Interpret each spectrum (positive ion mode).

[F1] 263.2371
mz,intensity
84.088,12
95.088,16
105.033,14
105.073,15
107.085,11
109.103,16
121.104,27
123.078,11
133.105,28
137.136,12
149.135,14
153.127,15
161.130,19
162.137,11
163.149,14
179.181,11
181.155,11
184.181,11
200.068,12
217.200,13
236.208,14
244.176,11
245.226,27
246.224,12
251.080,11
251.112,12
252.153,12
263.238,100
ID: Ion formula C18H31O+; adduct and structure open. Some main peaks are unassigned, so the spectrum may be mixed. Observed at 6.3 min.

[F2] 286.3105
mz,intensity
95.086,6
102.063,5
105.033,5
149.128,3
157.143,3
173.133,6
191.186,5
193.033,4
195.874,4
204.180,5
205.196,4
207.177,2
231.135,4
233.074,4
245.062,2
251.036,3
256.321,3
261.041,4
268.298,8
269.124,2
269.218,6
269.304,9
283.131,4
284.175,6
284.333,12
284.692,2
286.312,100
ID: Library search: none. Formula: undetermined. Observed at 6.3 min.

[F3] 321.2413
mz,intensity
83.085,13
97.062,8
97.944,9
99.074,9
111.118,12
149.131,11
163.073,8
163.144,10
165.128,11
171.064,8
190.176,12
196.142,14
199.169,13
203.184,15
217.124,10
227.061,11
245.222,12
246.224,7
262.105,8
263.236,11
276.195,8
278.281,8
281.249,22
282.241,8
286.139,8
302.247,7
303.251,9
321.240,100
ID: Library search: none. Formula: undetermined. Small ions: 111.118 C8H15+, 83.085 C6H11+. Observed at 6.3 min.

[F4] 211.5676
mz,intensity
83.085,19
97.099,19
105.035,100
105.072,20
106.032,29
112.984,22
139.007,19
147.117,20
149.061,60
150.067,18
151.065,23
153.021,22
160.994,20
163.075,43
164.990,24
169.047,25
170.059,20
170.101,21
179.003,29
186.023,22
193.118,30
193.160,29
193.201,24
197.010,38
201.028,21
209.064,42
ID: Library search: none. Formula: undetermined. Observed at 6.4 min.

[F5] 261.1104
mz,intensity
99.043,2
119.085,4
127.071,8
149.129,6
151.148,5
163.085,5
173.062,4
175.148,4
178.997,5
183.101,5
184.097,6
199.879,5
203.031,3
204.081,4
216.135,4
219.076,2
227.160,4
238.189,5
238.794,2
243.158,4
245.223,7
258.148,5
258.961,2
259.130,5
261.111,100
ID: Best ion formula, uncertain: C13H18NaO4+. This ion alone may not settle the call. Observed at 6.4 min.

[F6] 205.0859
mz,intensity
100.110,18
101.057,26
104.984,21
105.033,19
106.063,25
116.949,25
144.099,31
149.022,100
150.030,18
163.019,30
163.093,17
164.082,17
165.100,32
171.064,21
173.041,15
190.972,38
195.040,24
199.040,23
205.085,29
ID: Ion formula C12H13O3+; adduct and structure open. A better scan would help confirm this. Some main peaks are unassigned, so the spectrum may be mixed. Observed at 6.4 min.

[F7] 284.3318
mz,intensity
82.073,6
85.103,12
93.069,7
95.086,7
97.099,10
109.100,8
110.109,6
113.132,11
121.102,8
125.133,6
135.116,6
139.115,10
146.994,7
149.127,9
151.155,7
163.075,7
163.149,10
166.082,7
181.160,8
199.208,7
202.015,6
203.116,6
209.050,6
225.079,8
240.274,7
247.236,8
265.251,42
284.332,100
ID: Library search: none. Formula: undetermined. Small ions: 113.132 C8H17+. Observed at 6.6 min.

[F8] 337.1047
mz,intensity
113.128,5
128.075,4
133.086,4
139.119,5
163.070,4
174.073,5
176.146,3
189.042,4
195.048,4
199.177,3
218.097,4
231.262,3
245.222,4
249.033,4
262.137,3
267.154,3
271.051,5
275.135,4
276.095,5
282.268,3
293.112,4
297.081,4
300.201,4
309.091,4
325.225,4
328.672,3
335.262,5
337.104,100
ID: Best ion formula, uncertain: C18H18NaO5+. This ion alone may not settle the call. Observed at 6.7 min.

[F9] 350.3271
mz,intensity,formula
85.101,6,C6H13+
87.042,4,
89.060,23,
106.034,6,
113.134,8,
127.144,5,
131.851,5,
133.085,20,
141.164,4,C10H21+
151.097,100,C6H15O4+
152.100,13,
158.996,4,
177.008,6,
183.214,9,
203.179,5,
219.026,5,
244.294,6,
250.196,5,
296.195,5,
318.084,5,
318.169,6,
331.259,4,
332.192,11,
333.202,6,
333.301,38,C19H41O4+ (NH3 lost)
333.352,8,
334.305,12,
335.302,8,
ID: [M+NH4]+ of C19H40O4; a weak lead is 2-[2-(2-tridecoxyethoxy)ethoxy]ethanol, CCCCCCCCCCCCCOCCOCCOCCO or something close to it. A better scan would help confirm this. Observed at 7.0 min.
Candidates for C19H40O4 [M+NH4]+, with the chance of each: 2-[2-(2-tridecoxyethoxy)ethoxy]ethanol, CCCCCCCCCCCCCOCCOCCOCCO (51%) | not listed (49%)

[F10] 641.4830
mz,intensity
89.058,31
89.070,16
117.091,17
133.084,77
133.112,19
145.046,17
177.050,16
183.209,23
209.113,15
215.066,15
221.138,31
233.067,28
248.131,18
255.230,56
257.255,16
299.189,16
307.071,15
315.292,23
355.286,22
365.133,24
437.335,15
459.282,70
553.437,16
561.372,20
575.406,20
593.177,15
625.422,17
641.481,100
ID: Best ion formula, uncertain: C33H69O11+. A better scan would help confirm this. Some main peaks are unassigned, so the spectrum may be mixed. Observed at 7.0 min.

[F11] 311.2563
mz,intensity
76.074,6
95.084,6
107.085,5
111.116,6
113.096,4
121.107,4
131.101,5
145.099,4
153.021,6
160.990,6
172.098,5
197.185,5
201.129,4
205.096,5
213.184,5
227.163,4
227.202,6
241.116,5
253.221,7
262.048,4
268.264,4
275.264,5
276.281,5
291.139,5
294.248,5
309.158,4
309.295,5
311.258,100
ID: Ion formula C17H36NaO3+; adduct and structure open. This ion alone may not settle the call. Observed at 7.1 min.

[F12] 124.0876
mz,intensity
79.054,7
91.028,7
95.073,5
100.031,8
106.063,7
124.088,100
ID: Best ion formula, uncertain: C6H10N3+. A better scan would help confirm this. Observed at 7.1 min.

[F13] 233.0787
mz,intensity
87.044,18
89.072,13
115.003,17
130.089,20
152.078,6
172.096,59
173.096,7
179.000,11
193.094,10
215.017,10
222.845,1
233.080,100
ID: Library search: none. Formula: undetermined. Small ions: 115.003 C4H3O4+, 89.072 C3H9N2O+, 87.044 C4H7O2+. Observed at 7.2 min.

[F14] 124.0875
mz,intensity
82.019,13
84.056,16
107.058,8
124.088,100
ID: C6H10N3+; most likely C6H9N3 as [M+H]+. No structure assigned. Observed at 7.2 min.

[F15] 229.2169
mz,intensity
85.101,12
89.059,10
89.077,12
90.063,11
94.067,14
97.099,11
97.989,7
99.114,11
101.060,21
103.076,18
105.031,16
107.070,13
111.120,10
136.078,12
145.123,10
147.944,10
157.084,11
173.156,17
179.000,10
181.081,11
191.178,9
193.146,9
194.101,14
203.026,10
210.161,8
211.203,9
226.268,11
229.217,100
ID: Best ion formula, uncertain: C14H29O2+. Observed at 7.2 min.

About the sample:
Sample origin: Homo sapiens
Mass spectrometer: maXis (Bruker Daltonics maXis series)
Preparation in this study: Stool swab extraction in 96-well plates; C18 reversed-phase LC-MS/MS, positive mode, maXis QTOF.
Sample metadata: material: human stool
Project: High/Low Biomass Swab/Extraction Study - C18-LC-MS/MS - Positive polarity
